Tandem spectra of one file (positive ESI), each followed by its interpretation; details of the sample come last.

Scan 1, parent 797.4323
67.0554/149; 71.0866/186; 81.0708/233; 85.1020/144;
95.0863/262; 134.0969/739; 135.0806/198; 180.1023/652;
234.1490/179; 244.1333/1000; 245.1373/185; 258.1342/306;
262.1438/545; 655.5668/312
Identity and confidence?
Fragments with one fitting formula: 134.0969 C9H12N+, 95.0863 C7H11+, 85.1020 C6H13+, 81.0708 C6H9+. It comes off at 876 s.

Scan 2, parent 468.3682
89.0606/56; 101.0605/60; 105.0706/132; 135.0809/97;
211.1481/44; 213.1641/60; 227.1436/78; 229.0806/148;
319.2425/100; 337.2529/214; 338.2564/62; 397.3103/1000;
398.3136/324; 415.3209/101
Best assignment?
[M+NH4]+ of C27H46O5; a weak lead is CCCOC(=O)CCC(C)C1CCC2C3C(O)CC4CC(O)CCC4(C)C3CC(O)C12C or something close to it. Likely class: Steroids and steroid derivatives. Estimated probability 0.50. It comes off at 869 s.
Peaks: 415.3209 C27H43O3+ loss of 2 H2O + NH3; 397.3103 C27H41O2+ loss of H9NO3; 337.2529 C24H33O+ loss of C3H17NO4; 227.1436 C16H19O+; 213.1641 C16H21+; 211.1481 C16H19+; 135.0809 C9H11O+; 105.0706 C8H9+; 101.0605 C5H9O2+
Ranked candidates for C27H46O5 [M+NH4]+: CCCOC(=O)CCC(C)C1CCC2C3C(O)CC4CC(O)CCC4(C)C3CC(O)C12C 5%; CC(C)OC(=O)CCC(C)C1CCC2C3C(O)CC4CC(O)CCC4(C)C3CC(O)C12C 5%; something else 90%

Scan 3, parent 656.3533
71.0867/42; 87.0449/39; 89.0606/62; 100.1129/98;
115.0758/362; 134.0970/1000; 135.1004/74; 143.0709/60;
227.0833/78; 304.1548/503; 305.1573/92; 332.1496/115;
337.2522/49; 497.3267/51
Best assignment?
Fragments with one fitting formula: 134.0970 C9H12N+, 115.0758 C6H11O2+, 100.1129 C6H14N+, 89.0606 C4H9O2+. It comes off at 872 s.

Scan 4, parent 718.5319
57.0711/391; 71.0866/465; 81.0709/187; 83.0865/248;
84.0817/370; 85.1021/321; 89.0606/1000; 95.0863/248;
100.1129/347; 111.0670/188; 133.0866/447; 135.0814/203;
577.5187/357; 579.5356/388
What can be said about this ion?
Fragments with one fitting formula: 135.0814 C9H11O+, 133.0866 C6H13O3+, 111.0670 C4H7N4+, 100.1129 C6H14N+, 95.0863 C7H11+, 89.0606 C4H9O2+, 85.1021 C6H13+, 84.0817 C5H10N+, 83.0865 C6H11+. Commonly read as 133.0866 (polyethylene glycol unit), 89.0606 (polyethylene glycol unit), 84.0817 (lysine or pipecolate immonium), though other structures fit. It comes off at 873 s.

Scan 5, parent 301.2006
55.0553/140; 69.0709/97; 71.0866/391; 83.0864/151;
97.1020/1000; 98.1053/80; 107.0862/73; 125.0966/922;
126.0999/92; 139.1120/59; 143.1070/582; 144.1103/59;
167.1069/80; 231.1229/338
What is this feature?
C16H29O5+; most likely C16H28O5 as [M+H]+. No structure assigned. Estimated probability 0.84. It comes off at 866 s.
Peaks: 231.1229 C11H19O5+ loss of C5H10; 167.1069 C10H15O2+ loss of C6H14O3; 143.1070 C8H15O2+ loss of C8H14O3; 139.1120 C9H15O+ loss of C7H14O4; 125.0966 C8H13O+ loss of C8H16O4; 107.0862 C8H11+ loss of C8H18O5; 97.1020 C7H13+; 83.0864 C6H11+; 71.0866 C5H11+; 69.0709 C5H9+; 55.0553 C4H7+

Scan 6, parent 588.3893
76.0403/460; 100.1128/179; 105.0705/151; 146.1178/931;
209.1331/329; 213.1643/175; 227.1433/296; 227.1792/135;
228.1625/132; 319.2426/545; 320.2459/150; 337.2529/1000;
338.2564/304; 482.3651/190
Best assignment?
Tentative composition C34H54NO7+. This ion alone may not settle the call. Estimated probability 0.78. It comes off at 872 s.
Peaks: 482.3651 C31H48NO3+ loss of C3H6O4; 337.2529 C24H33O+; 319.2426 C24H31+; 227.1433 C16H19O+; 213.1643 C16H21+; 209.1331 C16H17+; 146.1178 C7H16NO2+; 105.0705 C8H9+; 100.1128 C6H14N+; 76.0403 C2H6NO2+

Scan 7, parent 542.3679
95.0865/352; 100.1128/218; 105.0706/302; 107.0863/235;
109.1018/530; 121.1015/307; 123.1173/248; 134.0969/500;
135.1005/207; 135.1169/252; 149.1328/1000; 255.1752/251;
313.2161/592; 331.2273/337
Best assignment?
Tentative composition C29H52NO8+. This spectrum alone may not be enough to confirm it. Estimated probability 0.59. It comes off at 870 s.
Peaks: 255.1752 C18H23O+; 149.1328 C11H17+; 135.1169 C10H15+; 123.1173 C9H15+; 121.1015 C9H13+; 109.1018 C8H13+; 107.0863 C8H11+; 105.0706 C8H9+; 95.0865 C7H11+

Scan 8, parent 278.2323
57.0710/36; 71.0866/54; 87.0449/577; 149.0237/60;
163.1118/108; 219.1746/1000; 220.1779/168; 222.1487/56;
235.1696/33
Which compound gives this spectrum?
Tentative composition C14H32NO4+. This ion alone may not settle the call. Much of the strong signal is not assigned to this ion. It comes off at 870 s.

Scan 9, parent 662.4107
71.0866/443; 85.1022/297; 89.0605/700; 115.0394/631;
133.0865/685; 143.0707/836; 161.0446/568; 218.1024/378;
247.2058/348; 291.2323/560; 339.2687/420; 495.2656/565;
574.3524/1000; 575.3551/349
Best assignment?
Candidate ion formulas, none certain: C33H60NO12+ (score 0.56, explains 81%). Under C33H60NO12+: main product ions: 339.2687 C24H35O+, 291.2323 C19H31O2+, 247.2058 C17H27O+, 218.1024 C9H16NO5+, 161.0446 C6H9O5+, 133.0865 C6H13O3+, 115.0394 C5H7O3+, 89.0605 C4H9O2+, 85.1022 C6H13+, 71.0866 C5H11+. It comes off at 867 s.

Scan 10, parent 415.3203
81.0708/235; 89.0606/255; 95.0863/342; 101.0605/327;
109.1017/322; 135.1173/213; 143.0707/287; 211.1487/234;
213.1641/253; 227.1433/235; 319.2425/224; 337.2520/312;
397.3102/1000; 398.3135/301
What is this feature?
C27H43O3+; most likely C27H46O5 as [M+H-2H2O]+. No structure assigned. Likely class: Steroids and steroid derivatives. Estimated probability 0.84. It comes off at 869 s.
Peaks: 397.3102 C27H41O2+ loss of H2O; 319.2425 C24H31+ loss of C3H12O3; 227.1433 C16H19O+ loss of C11H24O2; 213.1641 C16H21+; 211.1487 C16H19+; 135.1173 C10H15+; 109.1017 C8H13+; 101.0605 C5H9O2+; 95.0863 C7H11+; 81.0708 C6H9+
Ranked candidates for C27H46O5 [M+H-2H2O]+: CCCOC(=O)CCC(C)C1CCC2C3C(O)CC4CC(O)CCC4(C)C3CC(O)C12C 43%; CC(CCC(=O)OCCCO)C1CCC2C3C(O)CC4CCCCC4(C)C3CC(O)C12C 9%; CC(C)OC(=O)CCC(C)C1CCC2C3C(O)CC4CC(O)CCC4(C)C3CC(O)C12C 5%; COCCOC(=O)CCC(C)C1CCC2C3CCC4CC(O)CCC4(C)C3CC(O)C12C 4%; something else 39%

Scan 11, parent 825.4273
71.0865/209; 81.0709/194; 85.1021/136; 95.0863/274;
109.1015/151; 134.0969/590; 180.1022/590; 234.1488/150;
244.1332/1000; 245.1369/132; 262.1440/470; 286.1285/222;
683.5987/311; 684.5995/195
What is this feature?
Fragments with one fitting formula: 134.0969 C9H12N+, 109.1015 C8H13+, 95.0863 C7H11+, 85.1021 C6H13+, 81.0709 C6H9+. It comes off at 866 s.

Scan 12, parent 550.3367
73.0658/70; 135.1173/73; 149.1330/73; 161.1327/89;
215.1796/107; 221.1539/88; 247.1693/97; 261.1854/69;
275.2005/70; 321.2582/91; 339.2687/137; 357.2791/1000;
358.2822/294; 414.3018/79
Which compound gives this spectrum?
Tentative composition C30H48NO8+. Estimated probability 0.88. It comes off at 874 s.
Peaks: 414.3018 C26H40NO3+ loss of C4H8O5; 357.2791 C24H37O2+ loss of C6H11NO6; 339.2687 C24H35O+; 321.2582 C24H33+; 275.2005 C18H27O2+; 261.1854 C17H25O2+; 247.1693 C16H23O2+; 221.1539 C14H21O2+; 215.1796 C16H23+; 161.1327 C12H17+; 149.1330 C11H17+; 135.1173 C10H15+; 73.0658 C4H9O+

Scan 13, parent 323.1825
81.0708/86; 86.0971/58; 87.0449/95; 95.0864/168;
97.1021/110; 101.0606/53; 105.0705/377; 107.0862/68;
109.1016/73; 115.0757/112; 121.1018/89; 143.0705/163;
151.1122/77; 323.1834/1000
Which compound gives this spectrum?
Fragments with one fitting formula: 151.1122 C10H15O+, 121.1018 C9H13+, 115.0757 C6H11O2+, 109.1016 C8H13+, 107.0862 C8H11+, 105.0705 C8H9+, 101.0606 C5H9O2+, 97.1021 C7H13+, 95.0864 C7H11+, 87.0449 C4H7O2+, 86.0971 C5H12N+, 81.0708 C6H9+. Commonly read as 86.0971 (leucine or isoleucine immonium), though other structures fit. It comes off at 866 s.

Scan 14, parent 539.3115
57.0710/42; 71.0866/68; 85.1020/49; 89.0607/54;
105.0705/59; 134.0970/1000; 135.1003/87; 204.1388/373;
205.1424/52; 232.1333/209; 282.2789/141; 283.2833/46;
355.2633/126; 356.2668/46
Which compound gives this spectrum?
Fragments with one fitting formula: 134.0970 C9H12N+, 105.0705 C8H9+, 89.0607 C4H9O2+. It comes off at 869 s.

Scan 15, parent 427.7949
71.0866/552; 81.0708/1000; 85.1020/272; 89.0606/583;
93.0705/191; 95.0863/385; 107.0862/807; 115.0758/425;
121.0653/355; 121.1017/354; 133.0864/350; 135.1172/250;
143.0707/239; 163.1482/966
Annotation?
Fragments with one fitting formula: 163.1482 C12H19+, 135.1172 C10H15+, 133.0864 C6H13O3+, 121.1017 C9H13+, 121.0653 C8H9O+, 115.0758 C6H11O2+, 107.0862 C8H11+, 95.0863 C7H11+, 93.0705 C7H9+, 89.0606 C4H9O2+, 85.1020 C6H13+, 81.0708 C6H9+. Commonly read as 133.0864 (polyethylene glycol unit), 89.0606 (polyethylene glycol unit), though other structures fit. It comes off at 875 s.

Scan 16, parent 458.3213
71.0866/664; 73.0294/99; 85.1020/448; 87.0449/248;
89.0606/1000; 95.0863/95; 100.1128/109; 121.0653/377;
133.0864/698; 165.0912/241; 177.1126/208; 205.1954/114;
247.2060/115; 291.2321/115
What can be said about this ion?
Fragments with one fitting formula: 133.0864 C6H13O3+, 121.0653 C8H9O+, 100.1128 C6H14N+, 95.0863 C7H11+, 89.0606 C4H9O2+, 87.0449 C4H7O2+, 85.1020 C6H13+. Commonly read as 133.0864 (polyethylene glycol unit), 89.0606 (polyethylene glycol unit), though other structures fit. It comes off at 875 s.

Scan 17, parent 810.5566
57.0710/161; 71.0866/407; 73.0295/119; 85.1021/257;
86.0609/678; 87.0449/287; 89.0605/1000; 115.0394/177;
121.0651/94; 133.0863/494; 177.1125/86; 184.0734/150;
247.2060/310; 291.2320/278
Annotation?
The ion is C41H80NO14+. A better scan would help confirm this. Estimated probability 0.90. It comes off at 876 s.
Peaks: 291.2320 C19H31O2+; 247.2060 C17H27O+; 184.0734 C9H12O4+•; 177.1125 C8H17O4+; 133.0863 C6H13O3+; 121.0651 C8H9O+; 115.0394 C5H7O3+; 89.0605 C4H9O2+; 87.0449 C4H7O2+; 85.1021 C6H13+; 73.0295 C3H5O2+; 71.0866 C5H11+; 57.0710 C4H9+

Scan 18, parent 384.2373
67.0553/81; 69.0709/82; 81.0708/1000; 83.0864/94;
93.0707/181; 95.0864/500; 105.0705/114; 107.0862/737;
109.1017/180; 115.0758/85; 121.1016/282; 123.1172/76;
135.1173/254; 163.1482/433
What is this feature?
Tentative composition C20H34NO6+. Estimated probability 0.65. It comes off at 875 s.
Peaks: 163.1482 C12H19+; 135.1173 C10H15+; 123.1172 C9H15+; 121.1016 C9H13+; 115.0758 C6H11O2+; 109.1017 C8H13+; 107.0862 C8H11+; 105.0705 C8H9+; 95.0864 C7H11+; 93.0707 C7H9+; 83.0864 C6H11+; 81.0708 C6H9+; 69.0709 C5H9+; 67.0553 C5H7+

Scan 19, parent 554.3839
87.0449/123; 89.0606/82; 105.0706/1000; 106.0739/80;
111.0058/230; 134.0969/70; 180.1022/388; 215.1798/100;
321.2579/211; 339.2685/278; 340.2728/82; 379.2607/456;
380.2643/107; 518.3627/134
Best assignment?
C34H52NO5+; most likely C34H51NO5 as [M+H]+. No structure assigned. Likely class: Steroids and steroid derivatives. Estimated probability 0.90. It comes off at 868 s.
Peaks: 518.3627 C34H48NO3+ loss of 2 H2O; 339.2685 C24H35O+; 321.2579 C24H33+; 215.1798 C16H23+; 180.1022 C10H14NO2+; 134.0969 C9H12N+; 105.0706 C8H9+; 87.0449 C4H7O2+
Ranked candidates for C34H51NO5 [M+H]+: CC(CCC(=O)NCC(=O)OCCc1ccccc1)C1CCC2C3CCC4CC(O)CCC4(C)C3CC(O)C12C (in silico) 11%; CC(CCC(=O)NCC(=O)OCCc1ccccc1)C1CCC2C3C(O)CC4CCCCC4(C)C3CC(O)C12C (in silico) 3%; something else 86%

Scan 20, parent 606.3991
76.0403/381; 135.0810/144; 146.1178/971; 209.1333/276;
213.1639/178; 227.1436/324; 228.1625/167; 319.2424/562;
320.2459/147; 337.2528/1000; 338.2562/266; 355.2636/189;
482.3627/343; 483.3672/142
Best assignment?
Tentative composition C34H56NO8+. Estimated probability 0.82. It comes off at 874 s.
Peaks: 355.2636 C24H35O2+; 337.2528 C24H33O+; 319.2424 C24H31+; 227.1436 C16H19O+; 213.1639 C16H21+; 209.1333 C16H17+; 146.1178 C7H16NO2+; 135.0810 C9H11O+; 76.0403 C2H6NO2+

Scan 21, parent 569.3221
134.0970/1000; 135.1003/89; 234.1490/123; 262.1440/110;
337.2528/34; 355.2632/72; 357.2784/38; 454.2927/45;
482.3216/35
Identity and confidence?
Tentative composition C32H45N2O7+. This ion alone may not settle the call. Estimated probability 0.53. It comes off at 872 s.
Peaks: 355.2632 C24H35O2+; 262.1440 C15H20NO3+; 234.1490 C14H20NO2+; 134.0970 C9H12N+

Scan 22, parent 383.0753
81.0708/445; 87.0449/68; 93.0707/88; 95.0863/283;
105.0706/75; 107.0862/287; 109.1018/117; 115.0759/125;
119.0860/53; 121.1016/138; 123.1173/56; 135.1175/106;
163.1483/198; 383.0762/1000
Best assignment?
Candidate ion formulas, none certain: C20H15O8+ (score 0.76, explains 80%); C12H19N2O10S+ (score 0.12, explains 90%). If right, neutral C20H14O8, [M+H]+. Under C20H15O8+: assigned ions: 105.0706 C8H9+, 87.0449 C4H7O2+. It comes off at 874 s.

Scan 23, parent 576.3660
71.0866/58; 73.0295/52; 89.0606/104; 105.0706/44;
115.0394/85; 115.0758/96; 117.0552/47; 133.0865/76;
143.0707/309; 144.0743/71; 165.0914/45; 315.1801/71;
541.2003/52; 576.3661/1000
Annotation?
C34H51NNaO5+; most likely C34H51NO5 as [M+Na]+. No structure assigned. Likely class: Steroids and steroid derivatives. This ion alone may not settle the call. Estimated probability 0.86. It comes off at 869 s.
Peaks: 576.3661 C34H51NNaO5+ precursor; 165.0914 C10H13O2+; 117.0552 C5H9O3+; 115.0758 C6H11O2+; 115.0394 C5H7O3+; 105.0706 C8H9+; 73.0295 C3H5O2+; 71.0866 C5H11+

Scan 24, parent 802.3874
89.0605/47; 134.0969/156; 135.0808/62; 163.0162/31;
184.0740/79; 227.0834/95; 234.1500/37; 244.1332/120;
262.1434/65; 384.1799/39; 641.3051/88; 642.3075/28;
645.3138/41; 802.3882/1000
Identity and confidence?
Fragments with one fitting formula: 135.0808 C9H11O+, 134.0969 C9H12N+, 89.0605 C4H9O2+. Commonly read as 89.0605 (polyethylene glycol unit), though other structures fit. It comes off at 866 s.

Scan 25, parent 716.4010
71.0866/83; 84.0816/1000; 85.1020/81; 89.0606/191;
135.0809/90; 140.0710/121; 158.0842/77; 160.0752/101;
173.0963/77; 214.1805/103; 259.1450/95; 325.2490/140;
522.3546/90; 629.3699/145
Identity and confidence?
Fragments with one fitting formula: 140.0710 C7H10NO2+, 135.0809 C9H11O+, 89.0606 C4H9O2+, 85.1020 C6H13+, 84.0816 C5H10N+. Commonly read as 89.0606 (polyethylene glycol unit), 84.0816 (lysine or pipecolate immonium), though other structures fit. It comes off at 870 s.

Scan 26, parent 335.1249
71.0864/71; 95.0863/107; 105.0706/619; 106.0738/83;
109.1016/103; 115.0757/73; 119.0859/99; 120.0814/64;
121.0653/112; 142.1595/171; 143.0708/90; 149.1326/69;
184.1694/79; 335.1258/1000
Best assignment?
Fragments with one fitting formula: 149.1326 C11H17+, 121.0653 C8H9O+, 120.0814 C8H10N+, 119.0859 C9H11+, 115.0757 C6H11O2+, 109.1016 C8H13+, 105.0706 C8H9+, 95.0863 C7H11+, 71.0864 C5H11+. It comes off at 869 s.

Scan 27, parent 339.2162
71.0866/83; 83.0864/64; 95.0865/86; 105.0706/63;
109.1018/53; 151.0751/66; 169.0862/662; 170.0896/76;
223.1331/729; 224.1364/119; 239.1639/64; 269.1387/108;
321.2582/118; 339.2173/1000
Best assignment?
C19H31O5+; most likely C19H30O5 as [M+H]+. No structure assigned. Estimated probability 0.89. It comes off at 871 s.
Peaks: 339.2173 C19H31O5+ precursor; 269.1387 C14H21O5+ loss of C5H10; 223.1331 C13H19O3+ loss of C6H12O2; 169.0862 C9H13O3+ loss of C10H18O2; 151.0751 C9H11O2+ loss of C10H20O3; 109.1018 C8H13+; 105.0706 C8H9+; 95.0865 C7H11+; 83.0864 C6H11+; 71.0866 C5H11+

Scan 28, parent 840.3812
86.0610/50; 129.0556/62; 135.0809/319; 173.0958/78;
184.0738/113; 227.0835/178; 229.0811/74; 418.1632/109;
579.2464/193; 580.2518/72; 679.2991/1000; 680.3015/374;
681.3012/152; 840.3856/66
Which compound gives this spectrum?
Fragments with one fitting formula: 135.0809 C9H11O+, 129.0556 C6H9O3+. It comes off at 875 s.

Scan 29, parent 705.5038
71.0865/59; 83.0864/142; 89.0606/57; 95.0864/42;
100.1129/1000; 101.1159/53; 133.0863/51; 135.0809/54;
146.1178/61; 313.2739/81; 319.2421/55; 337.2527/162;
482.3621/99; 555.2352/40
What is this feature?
Candidate ion formulas, none certain: C40H69N2O8+ (score 0.27, explains 78%). Fragments with one fitting formula: 135.0809 C9H11O+, 133.0863 C6H13O3+, 100.1129 C6H14N+, 89.0606 C4H9O2+, 83.0864 C6H11+. It comes off at 872 s.

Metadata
Organism: Fusarium fujikuroi
MS platform: Q Exactive
Medium: high-nitrogen ICI medium (60 mM NH4NO3)
Treatment: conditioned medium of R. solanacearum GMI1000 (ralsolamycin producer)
Material: culture extract
Title: Fusarium
Keywords: Co-Culture 10% ICI 100% ICI
